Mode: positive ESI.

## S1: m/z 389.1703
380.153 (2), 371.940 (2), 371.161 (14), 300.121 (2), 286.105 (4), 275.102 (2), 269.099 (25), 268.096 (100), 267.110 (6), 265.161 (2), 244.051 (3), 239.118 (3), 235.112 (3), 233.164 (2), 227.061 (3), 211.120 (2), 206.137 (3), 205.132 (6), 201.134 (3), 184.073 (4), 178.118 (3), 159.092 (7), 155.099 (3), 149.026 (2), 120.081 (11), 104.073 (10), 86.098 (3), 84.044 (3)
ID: Losses from the precursor: H2O to 371.161. Peaks explained: 371.161 C20H23N2O5+, 268.096 C16H14NO3+. Tentatively O=C(NC(CO)(CO)CO)c1cc2cc3c4c(c2oc1=O)CCCN4CCC3 (C20H24N2O6, [M+H]+). (p = 0.58). Eluted at 3.3 min.
Structure candidates for C20H24N2O6 [M+H]+, most likely first: O=C(NC(CO)(CO)CO)c1cc2cc3c4c(c2oc1=O)CCCN4CCC3 (0.58); other (0.42)

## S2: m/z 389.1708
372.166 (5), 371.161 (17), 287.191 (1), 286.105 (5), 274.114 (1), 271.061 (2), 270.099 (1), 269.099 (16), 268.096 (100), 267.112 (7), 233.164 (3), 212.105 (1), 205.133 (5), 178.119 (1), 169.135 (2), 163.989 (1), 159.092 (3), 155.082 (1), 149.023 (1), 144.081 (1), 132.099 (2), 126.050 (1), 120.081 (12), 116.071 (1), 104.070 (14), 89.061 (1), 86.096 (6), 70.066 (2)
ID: Losses from the precursor: H2O to 371.161. Peaks explained: 371.161 C20H23N2O5+, 268.096 C16H14NO3+, 120.081 C8H10N+, 104.070 C4H10NO2+. Tentatively O=C(NC(CO)(CO)CO)c1cc2cc3c4c(c2oc1=O)CCCN4CCC3 (C20H24N2O6, [M+H]+). (p = 0.59). Eluted at 3.3 min.
Structure candidates for C20H24N2O6 [M+H]+, most likely first: O=C(NC(CO)(CO)CO)c1cc2cc3c4c(c2oc1=O)CCCN4CCC3 (0.59); other (0.41)

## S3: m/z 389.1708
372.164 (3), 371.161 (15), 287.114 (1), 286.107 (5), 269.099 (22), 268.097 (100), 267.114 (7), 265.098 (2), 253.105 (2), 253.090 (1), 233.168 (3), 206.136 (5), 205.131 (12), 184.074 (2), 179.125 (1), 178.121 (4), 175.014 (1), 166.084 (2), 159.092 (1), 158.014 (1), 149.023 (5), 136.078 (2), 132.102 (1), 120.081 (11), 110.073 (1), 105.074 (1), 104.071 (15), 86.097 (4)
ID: Losses from the precursor: H2O to 371.161. Fragments: 371.161 C20H23N2O5+, 268.097 C16H14NO3+, 120.081 C8H10N+, 104.071 C4H10NO2+. Tentatively O=C(NC(CO)(CO)CO)c1cc2cc3c4c(c2oc1=O)CCCN4CCC3 (C20H24N2O6, [M+H]+). (p = 0.61). Eluted at 3.4 min.
Structure candidates for C20H24N2O6 [M+H]+, most likely first: O=C(NC(CO)(CO)CO)c1cc2cc3c4c(c2oc1=O)CCCN4CCC3 (0.61); other (0.39)

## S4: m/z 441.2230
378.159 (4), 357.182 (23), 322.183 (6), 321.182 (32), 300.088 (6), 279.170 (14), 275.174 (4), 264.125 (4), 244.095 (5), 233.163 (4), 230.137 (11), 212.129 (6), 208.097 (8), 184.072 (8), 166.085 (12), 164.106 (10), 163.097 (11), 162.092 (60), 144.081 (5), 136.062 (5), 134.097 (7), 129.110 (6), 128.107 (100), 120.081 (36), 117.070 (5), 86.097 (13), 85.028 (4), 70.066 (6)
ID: Losses from the precursor: C6H10O5 to 279.170. Tentative composition C21H33N2O8+. (p = 0.68). Eluted at 3.4 min.

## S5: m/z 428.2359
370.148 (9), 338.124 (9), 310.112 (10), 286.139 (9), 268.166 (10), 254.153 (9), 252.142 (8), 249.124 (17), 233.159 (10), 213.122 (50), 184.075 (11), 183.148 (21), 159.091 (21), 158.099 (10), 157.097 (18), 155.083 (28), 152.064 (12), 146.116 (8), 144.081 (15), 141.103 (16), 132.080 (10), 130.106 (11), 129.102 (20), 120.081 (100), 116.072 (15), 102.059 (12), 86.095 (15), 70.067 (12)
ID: Fragments with one fitting formula: 144.081 C10H10N+, 141.103 C7H13N2O+, 132.080 C9H10N+, 129.102 C6H13N2O+, 120.081 C8H10N+. Commonly read as 120.081 (phenylalanine immonium), though other structures fit. Eluted at 3.4 min.

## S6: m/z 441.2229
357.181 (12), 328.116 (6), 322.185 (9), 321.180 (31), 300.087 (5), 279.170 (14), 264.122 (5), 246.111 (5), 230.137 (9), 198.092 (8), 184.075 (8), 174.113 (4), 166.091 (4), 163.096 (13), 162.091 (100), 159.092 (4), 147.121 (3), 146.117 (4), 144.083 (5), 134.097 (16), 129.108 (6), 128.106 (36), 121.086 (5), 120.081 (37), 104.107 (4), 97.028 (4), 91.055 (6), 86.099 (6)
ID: Losses from the precursor: C6H10O5 to 279.170. Main product ions: 162.091 C10H12NO+, 120.081 C8H10N+. Tentative composition C21H33N2O8+. (p = 0.68). Eluted at 3.4 min.

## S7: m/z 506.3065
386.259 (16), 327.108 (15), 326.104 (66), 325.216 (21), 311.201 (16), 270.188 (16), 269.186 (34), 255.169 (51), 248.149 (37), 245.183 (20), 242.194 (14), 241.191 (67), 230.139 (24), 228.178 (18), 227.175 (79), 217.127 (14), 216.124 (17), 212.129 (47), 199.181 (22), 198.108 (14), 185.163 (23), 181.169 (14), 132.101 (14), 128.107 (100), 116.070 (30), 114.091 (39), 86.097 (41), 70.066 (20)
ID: Tentative composition C23H44N3O9+. This scan alone may not settle the call. (p = 0.71). Eluted at 3.4 min.

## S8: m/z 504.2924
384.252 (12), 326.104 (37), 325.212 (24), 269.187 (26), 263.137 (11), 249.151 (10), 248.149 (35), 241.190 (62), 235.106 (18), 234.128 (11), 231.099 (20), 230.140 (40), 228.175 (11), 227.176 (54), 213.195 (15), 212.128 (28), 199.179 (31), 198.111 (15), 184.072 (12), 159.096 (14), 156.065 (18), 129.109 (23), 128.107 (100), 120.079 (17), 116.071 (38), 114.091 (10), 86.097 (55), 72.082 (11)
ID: Tentative composition C23H42N3O9+. This scan alone may not settle the call. (p = 0.70). Eluted at 3.5 min.

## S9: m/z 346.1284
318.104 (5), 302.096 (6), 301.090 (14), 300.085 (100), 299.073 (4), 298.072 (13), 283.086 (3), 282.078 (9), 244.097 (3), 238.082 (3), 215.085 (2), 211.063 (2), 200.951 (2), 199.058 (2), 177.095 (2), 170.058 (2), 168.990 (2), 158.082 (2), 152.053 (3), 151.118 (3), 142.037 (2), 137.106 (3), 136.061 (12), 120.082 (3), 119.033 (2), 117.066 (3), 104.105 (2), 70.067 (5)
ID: Tentative composition C18H20NO6+. This scan alone may not settle the call. (p = 0.75). Eluted at 3.5 min.

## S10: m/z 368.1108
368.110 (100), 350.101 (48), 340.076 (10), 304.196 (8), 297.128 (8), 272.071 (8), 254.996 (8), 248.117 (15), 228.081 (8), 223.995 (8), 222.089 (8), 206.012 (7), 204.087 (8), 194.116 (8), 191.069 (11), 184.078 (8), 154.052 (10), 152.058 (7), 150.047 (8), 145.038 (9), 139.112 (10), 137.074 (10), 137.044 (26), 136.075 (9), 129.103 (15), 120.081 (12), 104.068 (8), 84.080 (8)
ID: Losses from the precursor: H2O to 350.101. Ion C18H19NNaO6+, likely [M+Na]+ of C18H19NO6; structure open. This ion alone may not settle the call. (p = 0.70). Eluted at 3.5 min.

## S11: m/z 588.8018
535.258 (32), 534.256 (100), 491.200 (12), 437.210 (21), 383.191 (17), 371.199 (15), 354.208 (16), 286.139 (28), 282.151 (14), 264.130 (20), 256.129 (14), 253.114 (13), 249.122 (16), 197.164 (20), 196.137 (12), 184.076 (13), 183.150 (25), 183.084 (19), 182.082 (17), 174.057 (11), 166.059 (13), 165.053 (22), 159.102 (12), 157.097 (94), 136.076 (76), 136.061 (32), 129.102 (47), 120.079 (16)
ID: Fragments with one fitting formula: 159.102 C8H15O3+, 136.076 C8H10NO+. Commonly read as 136.076 (tyrosine immonium), though other structures fit. Eluted at 3.5 min.

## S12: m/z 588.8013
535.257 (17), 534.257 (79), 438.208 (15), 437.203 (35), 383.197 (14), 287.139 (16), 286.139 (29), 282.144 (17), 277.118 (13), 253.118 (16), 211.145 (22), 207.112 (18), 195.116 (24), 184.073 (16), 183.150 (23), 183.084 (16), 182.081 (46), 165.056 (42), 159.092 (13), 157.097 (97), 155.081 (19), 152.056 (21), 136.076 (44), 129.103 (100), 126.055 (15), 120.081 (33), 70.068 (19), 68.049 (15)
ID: Fragments with one fitting formula: 159.092 C10H11N2+, 136.076 C8H10NO+, 126.055 C6H8NO2+, 120.081 C8H10N+, 68.049 C4H6N+. Commonly read as 136.076 (tyrosine immonium), 120.081 (phenylalanine immonium), though other structures fit. Eluted at 3.5 min.

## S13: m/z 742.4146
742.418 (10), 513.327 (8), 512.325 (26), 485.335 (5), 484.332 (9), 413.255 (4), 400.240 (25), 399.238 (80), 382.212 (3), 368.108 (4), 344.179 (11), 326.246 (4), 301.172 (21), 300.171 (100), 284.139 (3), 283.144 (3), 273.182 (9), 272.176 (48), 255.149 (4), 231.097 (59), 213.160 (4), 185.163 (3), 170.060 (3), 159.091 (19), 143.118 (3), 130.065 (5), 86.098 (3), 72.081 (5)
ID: Fragment formulas: 300.171 C17H22N3O2+, 272.176 C16H22N3O+, 231.097 C9H15N2O5+, 159.091 C10H11N2+. Ion C37H56N7O9+, likely [M+H]+ of C37H55N7O9; structure open. (p = 0.90). Eluted at 3.6 min.

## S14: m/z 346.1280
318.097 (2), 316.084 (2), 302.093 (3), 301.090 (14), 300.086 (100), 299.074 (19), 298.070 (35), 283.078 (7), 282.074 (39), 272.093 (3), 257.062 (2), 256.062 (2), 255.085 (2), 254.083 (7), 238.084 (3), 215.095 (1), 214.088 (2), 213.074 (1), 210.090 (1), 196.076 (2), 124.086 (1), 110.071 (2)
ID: Losses from the precursor: C2H6O to 300.086. Ion C18H20NO6+, likely [M+H]+ of C18H19NO6; structure open. This scan alone may not settle the call. (p = 0.74). Eluted at 3.7 min.

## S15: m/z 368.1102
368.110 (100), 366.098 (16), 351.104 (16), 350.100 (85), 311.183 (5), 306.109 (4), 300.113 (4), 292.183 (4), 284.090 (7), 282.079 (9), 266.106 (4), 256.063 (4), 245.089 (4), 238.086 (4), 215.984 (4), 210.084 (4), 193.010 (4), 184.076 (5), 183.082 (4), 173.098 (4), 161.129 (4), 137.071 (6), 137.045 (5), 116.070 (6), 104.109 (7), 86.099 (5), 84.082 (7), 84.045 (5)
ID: Losses from the precursor: H2O to 350.100. Tentative composition C20H18NO6+. This scan alone may not settle the call. Eluted at 3.7 min.

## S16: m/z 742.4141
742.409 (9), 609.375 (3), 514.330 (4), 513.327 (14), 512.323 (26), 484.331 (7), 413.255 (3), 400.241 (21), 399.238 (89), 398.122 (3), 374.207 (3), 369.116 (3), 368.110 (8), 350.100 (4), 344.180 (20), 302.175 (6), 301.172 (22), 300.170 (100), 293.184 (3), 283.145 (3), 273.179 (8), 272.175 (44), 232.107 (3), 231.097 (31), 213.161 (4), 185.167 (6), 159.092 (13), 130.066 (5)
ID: Assigned ions: 300.170 C17H22N3O2+, 272.175 C16H22N3O+, 231.097 C9H15N2O5+. Ion C37H56N7O9+, likely [M+H]+ of C37H55N7O9; structure open. (p = 0.90). Eluted at 3.7 min.

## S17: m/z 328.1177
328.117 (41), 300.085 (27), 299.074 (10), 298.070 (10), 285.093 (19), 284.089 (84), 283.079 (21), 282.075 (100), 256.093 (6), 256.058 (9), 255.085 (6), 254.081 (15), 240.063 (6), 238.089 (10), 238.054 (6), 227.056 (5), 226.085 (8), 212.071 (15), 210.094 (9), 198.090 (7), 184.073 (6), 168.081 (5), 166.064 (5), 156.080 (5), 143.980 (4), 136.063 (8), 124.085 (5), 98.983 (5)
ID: Losses from the precursor: C2H6O to 282.075. Tentative composition C18H18NO5+. This ion alone may not settle the call. Eluted at 3.7 min.

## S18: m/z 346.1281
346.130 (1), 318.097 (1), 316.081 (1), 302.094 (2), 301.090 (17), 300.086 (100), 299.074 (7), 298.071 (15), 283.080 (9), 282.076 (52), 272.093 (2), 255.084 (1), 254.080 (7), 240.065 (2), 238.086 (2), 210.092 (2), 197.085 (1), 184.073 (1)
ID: Losses from the precursor: C2H6O to 300.086. Main product ions: 300.086 C16H14NO5+, 298.071 C16H12NO5+, 282.076 C16H12NO4+. Ion C18H20NO6+, likely [M+H]+ of C18H19NO6; structure open. (p = 0.86). Eluted at 3.7 min.

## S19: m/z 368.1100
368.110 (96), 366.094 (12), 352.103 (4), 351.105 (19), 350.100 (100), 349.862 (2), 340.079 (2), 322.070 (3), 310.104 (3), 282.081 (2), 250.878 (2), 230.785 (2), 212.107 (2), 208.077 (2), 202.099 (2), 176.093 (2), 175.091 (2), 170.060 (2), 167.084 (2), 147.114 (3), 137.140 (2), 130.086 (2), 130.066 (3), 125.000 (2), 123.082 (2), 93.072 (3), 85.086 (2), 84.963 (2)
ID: Losses from the precursor: H2O to 350.100. Tentative composition C18H19NNaO6+. (p = 0.69). Eluted at 3.7 min.

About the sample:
Acquired on: impact
Study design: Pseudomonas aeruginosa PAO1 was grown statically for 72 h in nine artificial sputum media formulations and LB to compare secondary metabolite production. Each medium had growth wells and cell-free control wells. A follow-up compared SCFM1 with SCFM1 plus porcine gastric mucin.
Sample: medium: Soothill artificial sputum medium; setting: static 24-well plate, 37 C; time: 72 h; run type: medium control
Title: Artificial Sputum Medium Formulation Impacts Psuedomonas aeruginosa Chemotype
Tags: artificial sputum medium, ASM, Biofilm
Accession: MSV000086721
